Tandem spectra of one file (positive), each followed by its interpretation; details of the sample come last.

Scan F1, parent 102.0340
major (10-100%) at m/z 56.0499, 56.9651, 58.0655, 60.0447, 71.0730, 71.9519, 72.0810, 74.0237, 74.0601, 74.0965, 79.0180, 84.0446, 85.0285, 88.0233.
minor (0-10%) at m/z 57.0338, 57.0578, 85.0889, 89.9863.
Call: No formula scored well. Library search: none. tR 618 s. Collision energy 30.

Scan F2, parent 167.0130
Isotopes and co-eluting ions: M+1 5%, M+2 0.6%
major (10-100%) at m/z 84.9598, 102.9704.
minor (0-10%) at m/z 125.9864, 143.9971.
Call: Likely inorganic or metal-containing ion. tR 618 s. Collision energy 30.

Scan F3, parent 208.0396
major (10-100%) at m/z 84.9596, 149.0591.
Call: Likely inorganic or metal-containing ion. This scan alone may not settle the call. tR 618 s. Collision energy 30.

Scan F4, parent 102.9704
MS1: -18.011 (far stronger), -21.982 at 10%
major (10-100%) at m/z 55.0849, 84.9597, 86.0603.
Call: Likely inorganic or metal-containing ion. This scan alone may not settle the call. tR 618 s. Collision energy 30.

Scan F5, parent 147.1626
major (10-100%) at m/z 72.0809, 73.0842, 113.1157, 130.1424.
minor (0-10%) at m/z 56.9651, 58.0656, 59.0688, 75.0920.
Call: Fragments with one fitting formula: 75.0920 C3H11N2+. No formula scored well. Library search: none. The spectrum may be mixed. tR 618 s. Collision energy 30.

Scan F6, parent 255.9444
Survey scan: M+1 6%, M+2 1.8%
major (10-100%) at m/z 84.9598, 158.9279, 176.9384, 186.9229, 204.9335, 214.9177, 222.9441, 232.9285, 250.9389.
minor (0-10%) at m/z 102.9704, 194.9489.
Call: Likely inorganic or metal-containing ion. tR 619 s. Collision energy 30.

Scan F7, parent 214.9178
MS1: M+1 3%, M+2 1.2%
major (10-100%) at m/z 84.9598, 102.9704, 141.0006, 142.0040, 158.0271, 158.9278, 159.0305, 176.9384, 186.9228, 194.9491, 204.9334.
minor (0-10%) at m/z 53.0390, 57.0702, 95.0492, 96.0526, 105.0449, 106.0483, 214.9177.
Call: Likely inorganic or metal-containing ion. tR 619 s. Collision energy 30.

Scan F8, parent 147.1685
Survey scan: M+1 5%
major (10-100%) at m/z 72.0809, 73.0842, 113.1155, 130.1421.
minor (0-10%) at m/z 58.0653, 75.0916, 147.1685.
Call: Ion formula C7H20N3+; adduct and structure open. The selected precursor is its M+1 isotope peak. tR 619 s. Collision energy 30.

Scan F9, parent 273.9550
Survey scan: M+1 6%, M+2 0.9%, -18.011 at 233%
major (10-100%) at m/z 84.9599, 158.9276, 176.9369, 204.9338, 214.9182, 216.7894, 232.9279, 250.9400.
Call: Likely inorganic or metal-containing ion. tR 619 s. Collision energy 30.

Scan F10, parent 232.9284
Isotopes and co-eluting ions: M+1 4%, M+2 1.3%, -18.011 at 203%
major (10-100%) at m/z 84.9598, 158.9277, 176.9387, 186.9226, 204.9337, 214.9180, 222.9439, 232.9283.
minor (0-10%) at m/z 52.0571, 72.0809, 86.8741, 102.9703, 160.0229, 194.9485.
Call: Likely inorganic or metal-containing ion. tR 620 s. Collision energy 30.

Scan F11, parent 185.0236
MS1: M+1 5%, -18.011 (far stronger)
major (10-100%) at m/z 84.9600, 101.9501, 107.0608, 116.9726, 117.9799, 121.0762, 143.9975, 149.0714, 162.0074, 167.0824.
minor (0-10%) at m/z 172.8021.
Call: Likely inorganic or metal-containing ion. tR 620 s. Collision energy 30.

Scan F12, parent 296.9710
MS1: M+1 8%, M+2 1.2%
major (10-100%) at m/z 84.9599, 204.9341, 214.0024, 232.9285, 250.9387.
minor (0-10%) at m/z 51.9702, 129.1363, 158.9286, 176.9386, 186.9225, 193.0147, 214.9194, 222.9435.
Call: Likely inorganic or metal-containing ion. tR 620 s. Collision energy 30.

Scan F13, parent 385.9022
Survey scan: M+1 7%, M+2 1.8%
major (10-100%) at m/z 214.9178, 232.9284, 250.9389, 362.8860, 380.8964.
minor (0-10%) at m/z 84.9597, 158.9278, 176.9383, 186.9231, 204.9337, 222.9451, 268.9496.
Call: Likely inorganic or metal-containing ion. tR 620 s. Collision energy 30.

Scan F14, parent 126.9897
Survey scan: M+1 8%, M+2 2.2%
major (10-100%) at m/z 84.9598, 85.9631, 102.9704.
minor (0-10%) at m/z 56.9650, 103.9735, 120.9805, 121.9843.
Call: Likely inorganic or metal-containing ion. tR 620 s. Collision energy 30.

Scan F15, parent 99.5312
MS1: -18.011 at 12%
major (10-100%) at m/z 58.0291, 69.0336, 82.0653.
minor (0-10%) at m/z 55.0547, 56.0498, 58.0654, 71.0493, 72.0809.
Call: No formula scored well. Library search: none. tR 620 s. Collision energy 30.

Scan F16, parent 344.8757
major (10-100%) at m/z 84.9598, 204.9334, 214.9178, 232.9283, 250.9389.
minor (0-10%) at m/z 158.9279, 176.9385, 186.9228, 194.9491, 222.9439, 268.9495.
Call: Likely inorganic or metal-containing ion. tR 621 s. Collision energy 30.

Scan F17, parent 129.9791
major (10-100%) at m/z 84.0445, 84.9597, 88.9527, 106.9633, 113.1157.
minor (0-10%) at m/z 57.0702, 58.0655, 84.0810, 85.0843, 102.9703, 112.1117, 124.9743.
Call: No formula scored well. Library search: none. The spectrum may be mixed. tR 621 s. Collision energy 30.

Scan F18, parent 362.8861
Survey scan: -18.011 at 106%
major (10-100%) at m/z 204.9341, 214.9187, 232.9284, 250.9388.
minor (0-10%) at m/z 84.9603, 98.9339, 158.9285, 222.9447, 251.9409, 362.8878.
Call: Likely inorganic or metal-containing ion. tR 621 s. Collision energy 30.

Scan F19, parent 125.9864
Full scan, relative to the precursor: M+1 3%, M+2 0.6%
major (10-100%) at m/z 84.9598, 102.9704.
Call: Reads as calcium adduct ion (CaC3H4NO2+). tR 621 s. Collision energy 30.

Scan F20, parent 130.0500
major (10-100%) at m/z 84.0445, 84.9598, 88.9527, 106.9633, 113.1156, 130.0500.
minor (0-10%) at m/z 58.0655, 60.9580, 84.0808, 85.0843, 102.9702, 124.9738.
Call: Ion C5H8NO3+, likely [M+H]+ of C5H7NO3; structure open. Some main peaks are unassigned, so the spectrum may be mixed. The spectrum may be mixed. tR 621 s. Collision energy 30.

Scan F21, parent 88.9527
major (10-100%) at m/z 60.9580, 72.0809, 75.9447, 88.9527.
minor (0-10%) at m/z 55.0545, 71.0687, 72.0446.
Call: Likely inorganic or metal-containing ion. tR 621 s. Collision energy 30.

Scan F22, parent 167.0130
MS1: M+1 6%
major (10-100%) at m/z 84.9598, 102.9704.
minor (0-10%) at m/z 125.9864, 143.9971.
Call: Likely inorganic or metal-containing ion. tR 622 s. Collision energy 30.

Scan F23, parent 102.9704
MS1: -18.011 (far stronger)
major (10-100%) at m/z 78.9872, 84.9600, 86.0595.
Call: Likely inorganic or metal-containing ion. This scan alone may not settle the call. tR 622 s. Collision energy 30.

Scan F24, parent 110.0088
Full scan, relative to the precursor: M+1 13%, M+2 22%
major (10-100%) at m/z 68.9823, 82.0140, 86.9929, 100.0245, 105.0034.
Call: Reads as magnesium adduct ion (MgC3H4NO2+). tR 622 s. Collision energy 30.

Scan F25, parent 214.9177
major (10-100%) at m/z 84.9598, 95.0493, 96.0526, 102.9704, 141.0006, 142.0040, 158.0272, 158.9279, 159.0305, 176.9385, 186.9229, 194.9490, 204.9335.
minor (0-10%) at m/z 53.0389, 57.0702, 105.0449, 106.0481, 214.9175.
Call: Likely inorganic or metal-containing ion. The spectrum may be mixed. tR 623 s. Collision energy 30.

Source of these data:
Species: Arabidopsis thaliana
Mass spectrometer: Thermo Q Exactive HF hybrid Orbitrap
Sample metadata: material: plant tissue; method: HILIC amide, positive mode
Data set: Arabidopsis Nit1 knockout metabolomics
